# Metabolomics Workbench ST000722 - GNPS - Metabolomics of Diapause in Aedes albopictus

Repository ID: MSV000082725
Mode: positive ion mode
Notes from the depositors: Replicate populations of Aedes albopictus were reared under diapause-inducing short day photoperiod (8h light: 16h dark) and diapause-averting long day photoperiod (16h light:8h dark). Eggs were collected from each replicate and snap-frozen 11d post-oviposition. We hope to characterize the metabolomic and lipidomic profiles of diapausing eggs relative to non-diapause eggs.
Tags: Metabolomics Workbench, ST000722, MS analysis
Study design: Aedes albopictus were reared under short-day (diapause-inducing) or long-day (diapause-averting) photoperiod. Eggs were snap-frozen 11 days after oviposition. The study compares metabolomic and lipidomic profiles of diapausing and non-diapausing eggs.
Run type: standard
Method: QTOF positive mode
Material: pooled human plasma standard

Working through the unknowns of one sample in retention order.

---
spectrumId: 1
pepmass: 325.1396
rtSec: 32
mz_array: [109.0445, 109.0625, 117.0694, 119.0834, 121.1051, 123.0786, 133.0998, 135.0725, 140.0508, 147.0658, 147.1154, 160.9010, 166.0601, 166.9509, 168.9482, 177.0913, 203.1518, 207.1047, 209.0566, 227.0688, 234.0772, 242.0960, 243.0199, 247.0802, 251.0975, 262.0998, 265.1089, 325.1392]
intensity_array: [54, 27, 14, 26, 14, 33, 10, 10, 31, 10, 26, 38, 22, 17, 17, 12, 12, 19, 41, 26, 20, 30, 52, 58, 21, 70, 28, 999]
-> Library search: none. No confident formula. Neutral losses: C3H9NO2 to 234.0772. Small ions: 117.0694 C9H9+.

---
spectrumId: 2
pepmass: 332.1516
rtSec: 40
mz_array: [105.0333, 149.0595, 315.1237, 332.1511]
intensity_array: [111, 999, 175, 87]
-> Likely Diethylene glycol dibenzoate, O=C(OCCOCCOC(=O)c1ccccc1)c1ccccc1 (C18H18O5, [M+NH4]+). Likely class: Benzene and substituted derivatives.
Peaks:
  332.1511 = C18H22NO5+ precursor
  315.1237 = C18H19O5+ (NH3 lost)
  149.0595 = C9H9O2+ (C9H13NO3 lost)
  105.0333 = C7H5O+ benzoyl
Ranked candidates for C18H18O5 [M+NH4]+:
  Diethylene glycol dibenzoate, O=C(OCCOCCOC(=O)c1ccccc1)c1ccccc1 (87%)
  other (13%)

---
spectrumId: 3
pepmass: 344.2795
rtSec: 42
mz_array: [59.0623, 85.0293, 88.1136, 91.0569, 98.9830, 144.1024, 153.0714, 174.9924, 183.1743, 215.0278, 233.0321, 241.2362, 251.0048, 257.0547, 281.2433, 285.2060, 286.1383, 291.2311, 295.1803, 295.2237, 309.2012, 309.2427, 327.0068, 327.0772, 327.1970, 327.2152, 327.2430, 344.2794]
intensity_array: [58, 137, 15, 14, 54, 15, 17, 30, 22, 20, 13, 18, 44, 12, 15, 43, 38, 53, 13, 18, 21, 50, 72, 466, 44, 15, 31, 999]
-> The ion is C19H38NO4+.

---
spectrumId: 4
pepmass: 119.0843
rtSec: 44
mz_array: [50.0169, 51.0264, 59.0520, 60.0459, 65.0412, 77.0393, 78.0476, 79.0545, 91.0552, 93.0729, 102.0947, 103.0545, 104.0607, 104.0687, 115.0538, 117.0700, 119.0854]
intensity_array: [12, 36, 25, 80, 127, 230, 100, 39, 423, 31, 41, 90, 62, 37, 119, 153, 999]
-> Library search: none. No confident formula. Small ions: 117.0700 C9H9+, 103.0545 C8H7+, 79.0545 C6H7+.

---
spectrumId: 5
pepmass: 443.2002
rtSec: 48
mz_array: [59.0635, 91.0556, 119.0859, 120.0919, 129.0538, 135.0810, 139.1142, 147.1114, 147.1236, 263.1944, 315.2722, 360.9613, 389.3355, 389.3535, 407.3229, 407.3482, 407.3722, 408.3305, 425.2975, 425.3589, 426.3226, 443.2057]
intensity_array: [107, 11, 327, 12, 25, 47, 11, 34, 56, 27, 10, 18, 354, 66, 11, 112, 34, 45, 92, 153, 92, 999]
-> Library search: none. No confident formula. Small ions: 147.1236 C5H15N4O+, 135.0810 C9H11O+, 119.0859 C9H11+.

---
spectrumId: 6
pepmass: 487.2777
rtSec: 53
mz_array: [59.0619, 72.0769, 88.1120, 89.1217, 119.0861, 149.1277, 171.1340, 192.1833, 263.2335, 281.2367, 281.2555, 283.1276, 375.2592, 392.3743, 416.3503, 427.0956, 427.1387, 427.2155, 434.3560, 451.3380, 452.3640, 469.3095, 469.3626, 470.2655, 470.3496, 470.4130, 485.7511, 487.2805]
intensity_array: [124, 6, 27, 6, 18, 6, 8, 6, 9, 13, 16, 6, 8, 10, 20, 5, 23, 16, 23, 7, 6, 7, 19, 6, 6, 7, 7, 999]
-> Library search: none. No confident formula. Small ions: 119.0861 C9H11+, 88.1120 C5H14N+.

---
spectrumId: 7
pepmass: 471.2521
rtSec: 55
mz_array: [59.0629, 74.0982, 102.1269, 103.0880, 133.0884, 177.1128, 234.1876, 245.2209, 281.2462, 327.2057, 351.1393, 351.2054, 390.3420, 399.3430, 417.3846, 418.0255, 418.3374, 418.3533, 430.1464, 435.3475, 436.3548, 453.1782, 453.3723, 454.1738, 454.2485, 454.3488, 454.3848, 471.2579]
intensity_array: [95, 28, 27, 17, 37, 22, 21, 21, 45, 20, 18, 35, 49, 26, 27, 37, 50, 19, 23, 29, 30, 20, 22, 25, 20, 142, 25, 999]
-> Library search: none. No confident formula. Small ions: 102.1269 C6H16N+.

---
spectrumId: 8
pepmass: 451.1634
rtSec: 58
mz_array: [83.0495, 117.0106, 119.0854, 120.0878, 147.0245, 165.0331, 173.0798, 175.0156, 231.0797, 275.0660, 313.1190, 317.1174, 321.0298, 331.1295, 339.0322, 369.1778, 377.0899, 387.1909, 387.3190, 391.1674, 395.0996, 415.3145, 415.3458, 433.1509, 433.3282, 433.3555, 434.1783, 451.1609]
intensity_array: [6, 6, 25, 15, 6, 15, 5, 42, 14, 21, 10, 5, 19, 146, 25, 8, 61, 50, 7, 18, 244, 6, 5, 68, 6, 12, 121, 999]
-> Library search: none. No confident formula. Neutral losses: H2O to 433.1509, C4H8 to 395.0996. Small ions: 119.0854 C9H11+.

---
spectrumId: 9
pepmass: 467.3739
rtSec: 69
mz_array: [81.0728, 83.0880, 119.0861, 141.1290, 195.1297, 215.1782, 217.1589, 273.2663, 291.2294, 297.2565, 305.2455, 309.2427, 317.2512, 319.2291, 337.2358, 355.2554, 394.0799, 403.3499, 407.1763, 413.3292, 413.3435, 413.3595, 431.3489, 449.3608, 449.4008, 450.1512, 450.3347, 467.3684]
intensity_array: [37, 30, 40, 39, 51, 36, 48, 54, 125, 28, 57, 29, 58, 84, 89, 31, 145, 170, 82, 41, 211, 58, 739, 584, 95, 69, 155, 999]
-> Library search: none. Tentative formulas, best first: C28H51O5+ 0.92. The first would be C28H50O5 as [M+H]+. Under C28H51O5+: fragments: 449.3608 C28H49O4+, 431.3489 C28H47O3+, 413.3595 C25H49O4+, 413.3435 C28H45O2+, 337.2358 C20H33O4+, 305.2455 C20H33O2+, 217.1589 C15H21O+, 215.1782 C16H23+, 119.0861 C9H11+. Neutral losses: 3 H2O to 413.3435.

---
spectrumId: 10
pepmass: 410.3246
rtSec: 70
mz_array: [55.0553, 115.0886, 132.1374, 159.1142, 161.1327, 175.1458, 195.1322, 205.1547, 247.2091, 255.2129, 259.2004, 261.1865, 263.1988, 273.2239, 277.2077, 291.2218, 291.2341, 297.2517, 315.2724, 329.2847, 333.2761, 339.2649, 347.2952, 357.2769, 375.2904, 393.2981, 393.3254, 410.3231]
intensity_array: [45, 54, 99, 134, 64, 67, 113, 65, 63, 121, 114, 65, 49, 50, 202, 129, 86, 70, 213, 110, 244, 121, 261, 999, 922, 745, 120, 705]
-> Ion formula probably C24H44NO4+.
Peaks:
  410.3231 = C24H44NO4+ precursor
  393.3254 = C24H43NO3+•
  393.2981 = C24H41O4+ (NH3 lost)
  375.2904 = C24H39O3+ (H2O + NH3 lost)
  357.2769 = C24H37O2+ (2 H2O + NH3 lost)
  347.2952 = C23H39O2+ (CH5NO2 lost)
  329.2847 = C23H37O+ (CH7NO3 lost)
  263.1988 = C17H27O2+ (C7H17NO2 lost)
  161.1327 = C12H17+
  132.1374 = C7H18NO+

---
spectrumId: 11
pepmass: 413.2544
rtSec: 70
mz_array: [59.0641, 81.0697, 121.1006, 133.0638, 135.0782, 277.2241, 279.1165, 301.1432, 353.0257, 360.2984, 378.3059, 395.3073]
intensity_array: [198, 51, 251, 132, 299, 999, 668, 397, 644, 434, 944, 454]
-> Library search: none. No confident formula. Small ions: 121.1006 C9H13+, 81.0697 C6H9+.

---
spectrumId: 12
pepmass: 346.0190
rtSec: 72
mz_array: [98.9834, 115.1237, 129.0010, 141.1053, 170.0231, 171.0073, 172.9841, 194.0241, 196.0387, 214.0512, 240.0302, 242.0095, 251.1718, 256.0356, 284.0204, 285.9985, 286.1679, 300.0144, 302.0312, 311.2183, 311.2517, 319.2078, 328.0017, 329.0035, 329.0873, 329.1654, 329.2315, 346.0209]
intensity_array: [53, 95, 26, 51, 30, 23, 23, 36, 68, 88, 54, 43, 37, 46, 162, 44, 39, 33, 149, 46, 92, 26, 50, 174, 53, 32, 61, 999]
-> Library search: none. No confident formula. Neutral losses: CH2O2 to 300.0144, C2H4O2 to 285.9985. Small ions: 115.1237 C6H15N2+.

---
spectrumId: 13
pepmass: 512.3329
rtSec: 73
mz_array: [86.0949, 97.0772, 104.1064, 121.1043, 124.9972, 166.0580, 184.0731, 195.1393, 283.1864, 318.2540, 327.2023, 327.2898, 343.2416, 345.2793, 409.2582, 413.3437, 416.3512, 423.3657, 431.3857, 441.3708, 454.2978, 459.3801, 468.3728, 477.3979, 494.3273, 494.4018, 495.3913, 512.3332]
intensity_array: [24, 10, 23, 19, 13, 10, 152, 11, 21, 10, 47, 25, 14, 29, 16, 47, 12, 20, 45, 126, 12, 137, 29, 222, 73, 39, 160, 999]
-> Ion formula probably C24H51NO8P+.

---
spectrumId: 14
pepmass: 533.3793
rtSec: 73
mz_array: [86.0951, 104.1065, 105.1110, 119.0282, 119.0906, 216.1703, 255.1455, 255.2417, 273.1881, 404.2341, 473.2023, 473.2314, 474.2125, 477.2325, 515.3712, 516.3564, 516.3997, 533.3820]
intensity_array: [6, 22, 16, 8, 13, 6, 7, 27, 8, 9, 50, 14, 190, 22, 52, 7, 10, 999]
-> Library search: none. No confident formula. Neutral losses: H2O to 515.3712. Small ions: 104.1065 C5H14NO+.

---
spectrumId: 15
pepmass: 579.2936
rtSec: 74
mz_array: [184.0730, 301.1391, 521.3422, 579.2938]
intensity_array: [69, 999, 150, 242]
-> Ion formula probably C32H44NaO8+. This scan alone may not settle the call.
Peaks:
  579.2938 = C32H44NaO8+ precursor
  301.1391 = C16H22NaO4+

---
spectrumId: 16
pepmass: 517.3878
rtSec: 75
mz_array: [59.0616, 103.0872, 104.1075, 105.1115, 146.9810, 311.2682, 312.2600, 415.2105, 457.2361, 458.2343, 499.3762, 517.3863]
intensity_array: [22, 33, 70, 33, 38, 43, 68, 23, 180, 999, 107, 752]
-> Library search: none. No confident formula. Neutral losses: H2O to 499.3762. Small ions: 104.1075 C5H14NO+.

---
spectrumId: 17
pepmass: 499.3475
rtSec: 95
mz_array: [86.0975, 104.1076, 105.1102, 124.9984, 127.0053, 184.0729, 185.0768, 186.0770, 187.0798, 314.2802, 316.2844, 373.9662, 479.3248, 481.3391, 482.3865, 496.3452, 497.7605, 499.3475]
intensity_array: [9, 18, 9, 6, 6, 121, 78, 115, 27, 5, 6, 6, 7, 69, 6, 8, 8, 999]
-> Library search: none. Tentative formulas, best first: C23H52N2O7P+ 0.10. Neutral losses: H2O to 481.3391. Small ions: 104.1076 C5H14NO+. Possible markers: 104.1076 (choline).

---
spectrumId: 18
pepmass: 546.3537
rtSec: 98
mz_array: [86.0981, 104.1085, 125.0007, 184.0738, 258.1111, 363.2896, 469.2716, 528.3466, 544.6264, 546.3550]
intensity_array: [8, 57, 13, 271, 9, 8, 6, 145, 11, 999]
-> Likely the lipid LPC 20:3 (C28H52NO7P, [M+H]+).
Peaks:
  546.3550 = C28H53NO7P+ precursor
  528.3466 = C28H51NO6P+ (H2O lost)
  184.0738 = C5H15NO4P+
  125.0007 = C2H6O4P+

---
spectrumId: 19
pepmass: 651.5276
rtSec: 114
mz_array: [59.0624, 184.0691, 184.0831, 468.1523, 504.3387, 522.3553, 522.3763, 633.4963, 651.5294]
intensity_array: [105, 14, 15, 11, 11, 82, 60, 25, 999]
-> Ion formula probably C38H71N2O6+. Another ion of the same compound would help confirm this.
